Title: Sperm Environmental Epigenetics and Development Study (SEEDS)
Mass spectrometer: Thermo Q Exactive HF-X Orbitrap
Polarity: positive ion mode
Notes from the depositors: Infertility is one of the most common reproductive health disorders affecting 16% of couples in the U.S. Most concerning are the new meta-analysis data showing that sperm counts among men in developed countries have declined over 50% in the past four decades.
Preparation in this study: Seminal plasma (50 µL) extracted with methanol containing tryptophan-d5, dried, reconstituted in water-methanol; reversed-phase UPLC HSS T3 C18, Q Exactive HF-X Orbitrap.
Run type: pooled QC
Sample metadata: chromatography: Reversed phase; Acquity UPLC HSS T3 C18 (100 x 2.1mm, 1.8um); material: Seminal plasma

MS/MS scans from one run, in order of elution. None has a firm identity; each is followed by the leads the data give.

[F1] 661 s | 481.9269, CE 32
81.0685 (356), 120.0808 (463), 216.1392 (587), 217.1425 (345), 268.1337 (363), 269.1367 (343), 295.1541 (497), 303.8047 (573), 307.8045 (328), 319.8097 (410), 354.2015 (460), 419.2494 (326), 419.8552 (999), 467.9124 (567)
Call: Likely inorganic or metal-containing ion. A better scan would help confirm this. The spectrum may be mixed.

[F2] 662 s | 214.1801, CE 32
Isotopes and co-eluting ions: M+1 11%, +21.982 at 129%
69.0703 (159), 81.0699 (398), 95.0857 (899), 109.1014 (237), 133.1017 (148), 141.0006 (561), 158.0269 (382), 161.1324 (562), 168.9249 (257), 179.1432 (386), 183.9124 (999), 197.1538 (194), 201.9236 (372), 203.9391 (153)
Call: Ion formula C12H24NO2+; adduct and structure open.
Annotated peaks: 197.1538 = C12H21O2+ | 179.1432 = C12H19O+ | 161.1324 = C12H17+ | 133.1017 = C10H13+ | 109.1014 = C8H13+ | 95.0857 = C7H11+ | 81.0699 = C6H9+ | 69.0703 = C5H9+

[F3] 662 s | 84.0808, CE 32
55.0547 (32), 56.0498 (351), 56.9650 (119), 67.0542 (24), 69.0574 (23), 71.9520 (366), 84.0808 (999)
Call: Ion formula C5H10N+; adduct and structure open. A better scan would help confirm this. The spectrum may be mixed.

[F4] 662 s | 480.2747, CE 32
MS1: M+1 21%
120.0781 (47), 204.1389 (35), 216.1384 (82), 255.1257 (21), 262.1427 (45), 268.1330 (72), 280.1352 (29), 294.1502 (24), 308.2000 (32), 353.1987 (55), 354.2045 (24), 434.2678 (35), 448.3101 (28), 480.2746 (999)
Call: C29H38NO5+; most likely C29H37NO5 as [M+H]+. No structure assigned.
Annotated peaks: 480.2746 = C29H38NO5+ (precursor) | 434.2678 = C28H36NO3+ | 353.1987 = C22H27NO3+• | 308.2000 = C21H26NO+ | 268.1330 = C17H18NO2+ | 255.1257 = C16H17NO2+• | 216.1384 = C14H18NO+ | 204.1389 = C13H18NO+

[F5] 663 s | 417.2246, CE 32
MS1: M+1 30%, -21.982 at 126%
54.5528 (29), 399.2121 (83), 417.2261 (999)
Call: Ion formula C22H34NaO6+; adduct and structure open. A better scan would help confirm this.

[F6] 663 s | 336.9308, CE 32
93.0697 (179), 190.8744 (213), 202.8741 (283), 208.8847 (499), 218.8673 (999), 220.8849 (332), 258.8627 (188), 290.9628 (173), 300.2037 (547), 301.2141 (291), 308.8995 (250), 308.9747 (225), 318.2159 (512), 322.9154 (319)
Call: Likely inorganic or metal-containing ion. The spectrum may be mixed.

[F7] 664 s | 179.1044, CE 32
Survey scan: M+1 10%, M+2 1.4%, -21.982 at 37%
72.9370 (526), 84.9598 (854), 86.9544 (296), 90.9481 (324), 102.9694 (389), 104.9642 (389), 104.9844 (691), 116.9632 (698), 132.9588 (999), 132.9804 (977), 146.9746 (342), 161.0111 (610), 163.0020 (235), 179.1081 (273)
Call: Best ion formula, uncertain: C9H16NaO2+. This ion alone may not settle the call. Much of the strong signal is not assigned to this ion.

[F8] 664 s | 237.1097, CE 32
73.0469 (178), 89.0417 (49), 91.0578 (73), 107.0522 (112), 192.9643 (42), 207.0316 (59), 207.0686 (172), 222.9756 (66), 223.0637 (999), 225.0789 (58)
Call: Likely siloxane background ion. The spectrum may be mixed.

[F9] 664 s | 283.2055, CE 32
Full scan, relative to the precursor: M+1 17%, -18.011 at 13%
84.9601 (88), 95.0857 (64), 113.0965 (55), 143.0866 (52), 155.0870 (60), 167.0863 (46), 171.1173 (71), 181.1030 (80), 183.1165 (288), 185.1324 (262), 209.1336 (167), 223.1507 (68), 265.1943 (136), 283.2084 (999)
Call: Precursor loses H2O to 265.1943. Low-mass fragments fit 171.1173 C13H15+, 113.0965 C7H13O+, 95.0857 C7H11+.

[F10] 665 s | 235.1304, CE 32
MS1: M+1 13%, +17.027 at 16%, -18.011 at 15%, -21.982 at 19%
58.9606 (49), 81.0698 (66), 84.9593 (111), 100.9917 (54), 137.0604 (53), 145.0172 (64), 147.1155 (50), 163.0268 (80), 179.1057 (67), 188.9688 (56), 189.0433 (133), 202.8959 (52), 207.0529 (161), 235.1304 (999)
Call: Best ion formula, uncertain: C12H20NaO3+. This ion alone may not settle the call.

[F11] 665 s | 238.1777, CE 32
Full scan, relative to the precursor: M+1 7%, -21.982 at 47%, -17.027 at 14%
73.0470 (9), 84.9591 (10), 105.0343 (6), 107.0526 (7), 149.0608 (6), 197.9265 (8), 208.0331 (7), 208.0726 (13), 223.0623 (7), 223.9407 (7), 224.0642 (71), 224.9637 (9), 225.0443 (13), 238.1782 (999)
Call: Ion formula C12H25NNaO2+; adduct and structure open. This ion alone may not settle the call.

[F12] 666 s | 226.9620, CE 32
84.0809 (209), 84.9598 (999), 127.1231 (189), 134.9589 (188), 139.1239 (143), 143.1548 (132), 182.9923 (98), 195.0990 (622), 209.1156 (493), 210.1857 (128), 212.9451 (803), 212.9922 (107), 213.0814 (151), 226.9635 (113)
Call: Unknown. The spectrum may be mixed.

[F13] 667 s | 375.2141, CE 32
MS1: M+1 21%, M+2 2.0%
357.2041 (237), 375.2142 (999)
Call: Tentatively Prostaglandin E2, CCCCCC(O)C=CC1C(O)CC(=O)C1CC=CCCCC(=O)O or a related isomer (C20H32O5, [M+Na]+). Class: Fatty Acyls.
Structure candidates for C20H32O5 [M+Na]+, most likely first: Prostaglandin E2, CCCCCC(O)C=CC1C(O)CC(=O)C1CC=CCCCC(=O)O, p=0.48 | PGI2, CCCCCC(O)C=CC1C(O)CC2OC(=CCCCC(=O)O)CC21, p=0.19 | PGD2 (LMFA03010004), CCCCCC(O)C=CC1C(=O)CC(O)C1CC=CCCCC(=O)O, p=0.07 | CCCCCC1C(=O)CC(O)C1C=CC(O)CC=CCCCC(=O)O, p=0.04 | none of these, p=0.22
Annotated peaks: 375.2142 = C20H32NaO5+ (precursor) | 357.2041 = C20H30NaO4+

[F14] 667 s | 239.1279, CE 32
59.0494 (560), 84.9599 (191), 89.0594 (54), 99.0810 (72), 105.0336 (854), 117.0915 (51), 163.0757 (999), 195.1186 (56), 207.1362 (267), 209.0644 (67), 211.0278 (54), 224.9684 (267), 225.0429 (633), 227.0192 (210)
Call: Best ion formula, uncertain: C13H19O4+. This spectrum alone may not be enough to confirm it. The spectrum may be mixed.
Annotated peaks: 163.0757 = C10H11O2+ | 117.0915 = C6H13O2+ | 105.0336 = C7H5O+ | 99.0810 = C6H11O+ | 89.0594 = C4H9O2+ | 59.0494 = C3H7O+

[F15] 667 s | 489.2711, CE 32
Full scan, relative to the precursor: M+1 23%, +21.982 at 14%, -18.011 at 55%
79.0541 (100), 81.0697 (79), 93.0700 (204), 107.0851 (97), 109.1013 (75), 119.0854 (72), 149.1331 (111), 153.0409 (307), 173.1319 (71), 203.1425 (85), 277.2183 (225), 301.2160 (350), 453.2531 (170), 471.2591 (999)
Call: C25H37N4O6+; most likely C25H36N4O6 as [M+H]+. No structure assigned.
Annotated peaks: 471.2591 = C25H35N4O5+ | 301.2160 = C20H29O2+ | 203.1425 = C14H19O+ | 173.1319 = C13H17+ | 153.0409 = C5H5N4O2+ | 149.1331 = C11H17+ | 119.0854 = C9H11+ | 109.1013 = C8H13+ | 107.0851 = C8H11+ | 93.0700 = C7H9+ | 81.0697 = C6H9+ | 79.0541 = C6H7+

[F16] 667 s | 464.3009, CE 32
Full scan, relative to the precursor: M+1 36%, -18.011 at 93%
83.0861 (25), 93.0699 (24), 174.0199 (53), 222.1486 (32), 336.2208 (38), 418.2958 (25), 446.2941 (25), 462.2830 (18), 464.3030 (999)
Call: Best ion formula, uncertain: C26H42NO6+.

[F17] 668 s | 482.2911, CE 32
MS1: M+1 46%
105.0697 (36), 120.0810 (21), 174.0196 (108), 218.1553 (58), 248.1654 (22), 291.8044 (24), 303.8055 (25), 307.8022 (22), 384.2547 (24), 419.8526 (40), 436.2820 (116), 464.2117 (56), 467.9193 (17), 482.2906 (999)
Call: Ion formula C29H40NO5+; adduct and structure open. A better scan would help confirm this.

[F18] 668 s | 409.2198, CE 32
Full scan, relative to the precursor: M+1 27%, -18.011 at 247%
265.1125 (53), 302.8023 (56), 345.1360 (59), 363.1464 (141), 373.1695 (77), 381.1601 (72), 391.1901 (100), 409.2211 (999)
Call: Best ion formula, uncertain: C20H34NaO7+. This ion alone may not settle the call.

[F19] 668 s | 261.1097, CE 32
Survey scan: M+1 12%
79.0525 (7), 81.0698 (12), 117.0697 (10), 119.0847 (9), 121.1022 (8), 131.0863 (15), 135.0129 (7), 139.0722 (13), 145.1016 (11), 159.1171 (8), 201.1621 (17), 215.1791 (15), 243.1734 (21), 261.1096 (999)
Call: Best ion formula, uncertain: C13H18NaO4+. This spectrum alone may not be enough to confirm it.
Annotated peaks: 261.1096 = C13H18NaO4+ (precursor) | 159.1171 = C12H15+ | 145.1016 = C11H13+ | 139.0722 = C6H12NaO2+ | 131.0863 = C10H11+ | 121.1022 = C9H13+ | 119.0847 = C9H11+ | 117.0697 = C9H9+ | 81.0698 = C6H9+

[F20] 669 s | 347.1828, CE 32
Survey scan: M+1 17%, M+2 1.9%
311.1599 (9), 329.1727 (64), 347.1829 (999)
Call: Best ion formula, uncertain: C18H28NaO5+. Class: Fatty Acyls.
Structure candidates for C18H28O5 [M+Na]+, most likely first: CCC=CCC1C(O)CC(=O)C1C=CC(O)CCCCC(=O)O, p=0.15 | CCC1C(=O)CC(O)C1C=CC(O)CC=CCCCCC(=O)O, p=0.09 | CCC(O)C=CC1C(O)CC(=O)C1CC=CCCCCC(=O)O, p=0.06 | CCCCCC(O)C=CC1=C(CCCCC(=O)O)C(=O)CC1O (in silico), p=0.03 | none of these, p=0.67
Annotated peaks: 347.1829 = C18H28NaO5+ (precursor) | 329.1727 = C18H26NaO4+

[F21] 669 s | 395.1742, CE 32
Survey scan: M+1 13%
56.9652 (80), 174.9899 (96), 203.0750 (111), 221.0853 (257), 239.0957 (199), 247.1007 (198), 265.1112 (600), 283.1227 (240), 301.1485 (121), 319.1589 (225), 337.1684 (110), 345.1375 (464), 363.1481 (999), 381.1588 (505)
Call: Likely calcium adduct ion: CaC16H34NO5Cl+.

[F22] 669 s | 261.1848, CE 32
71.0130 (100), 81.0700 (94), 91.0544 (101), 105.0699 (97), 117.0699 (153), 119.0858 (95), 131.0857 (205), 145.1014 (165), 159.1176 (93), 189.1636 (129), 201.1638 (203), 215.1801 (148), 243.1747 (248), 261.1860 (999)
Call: A weak lead: FA 17:4;O, C17H26O3, [M+H-H2O]+. The spectrum may be mixed.
Annotated peaks: 261.1860 = C17H25O2+ (precursor) | 243.1747 = C17H23O+ | 215.1801 = C16H23+ | 201.1638 = C15H21+ | 189.1636 = C14H21+ | 159.1176 = C12H15+ | 145.1014 = C11H13+ | 131.0857 = C10H11+ | 119.0858 = C9H11+ | 117.0699 = C9H9+ | 105.0699 = C8H9+ | 91.0544 = C7H7+ | 81.0700 = C6H9+ | 71.0130 = C3H3O2+

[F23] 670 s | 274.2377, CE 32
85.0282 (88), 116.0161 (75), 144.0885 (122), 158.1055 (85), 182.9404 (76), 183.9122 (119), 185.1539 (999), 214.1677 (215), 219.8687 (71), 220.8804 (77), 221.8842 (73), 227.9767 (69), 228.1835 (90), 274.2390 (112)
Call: C15H32NO3+; most likely C15H32NO3 as [M]+. No structure assigned. A better scan would help confirm this. The spectrum may be mixed.
Structure candidates for C15H32NO3 [M]+, most likely first: CCCCCCCCC(=O)OCC[N+](C)(C)CCO (in silico), p=0.10 | none of these, p=0.90
Annotated peaks: 274.2390 = C15H32NO3+ (precursor) | 185.1539 = C11H21O2+ | 85.0282 = C4H5O2+

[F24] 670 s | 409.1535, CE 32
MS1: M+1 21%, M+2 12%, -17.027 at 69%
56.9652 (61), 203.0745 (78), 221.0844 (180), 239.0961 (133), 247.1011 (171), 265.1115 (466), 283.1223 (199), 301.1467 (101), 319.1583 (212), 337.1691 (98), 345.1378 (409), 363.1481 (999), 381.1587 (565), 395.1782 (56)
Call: Precursor loses CO to 381.1587, CH2O2 to 363.1481, CH2O2 + H2O to 345.1378, C6H10O5 to 247.1011. Ranked ion formulas (unconfirmed): C18H25N4O5S+ (88% of fragment height).

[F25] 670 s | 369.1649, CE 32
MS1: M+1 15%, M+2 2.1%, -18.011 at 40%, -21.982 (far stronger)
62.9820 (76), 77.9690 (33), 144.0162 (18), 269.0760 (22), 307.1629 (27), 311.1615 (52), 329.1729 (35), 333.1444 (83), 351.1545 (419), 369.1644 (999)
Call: Precursor loses H2O to 351.1545, 2 H2O to 333.1444.

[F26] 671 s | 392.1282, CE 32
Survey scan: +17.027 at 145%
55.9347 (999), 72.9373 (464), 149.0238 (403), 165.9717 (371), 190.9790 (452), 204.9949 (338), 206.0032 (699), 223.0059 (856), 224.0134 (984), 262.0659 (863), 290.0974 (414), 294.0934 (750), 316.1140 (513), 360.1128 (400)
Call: Likely iron adduct ion: FeC16H31NO4Cl+.

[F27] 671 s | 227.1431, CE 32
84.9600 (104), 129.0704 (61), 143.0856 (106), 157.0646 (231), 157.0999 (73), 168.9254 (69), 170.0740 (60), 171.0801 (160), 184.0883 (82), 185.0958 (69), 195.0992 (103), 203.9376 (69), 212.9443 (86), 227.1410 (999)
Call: Precursor loses C3H6 to 185.0958, C4H8 to 171.0801. Low-mass fragments fit 143.0856 C11H11+, 129.0704 C10H9+. The spectrum may be mixed.

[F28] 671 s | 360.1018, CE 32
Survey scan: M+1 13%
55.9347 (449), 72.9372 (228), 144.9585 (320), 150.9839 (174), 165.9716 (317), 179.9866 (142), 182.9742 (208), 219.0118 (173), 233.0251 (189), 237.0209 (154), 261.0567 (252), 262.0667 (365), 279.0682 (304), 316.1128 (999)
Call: Likely iron adduct ion: FeC18H24O4+.

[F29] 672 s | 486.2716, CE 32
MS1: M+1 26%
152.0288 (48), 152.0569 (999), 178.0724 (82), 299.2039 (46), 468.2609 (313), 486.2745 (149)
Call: Best ion formula, uncertain: C25H36N5O5+.
Annotated peaks: 486.2745 = C25H36N5O5+ (precursor) | 468.2609 = C25H34N5O4+ | 178.0724 = C7H8N5O+ | 152.0569 = C5H6N5O+
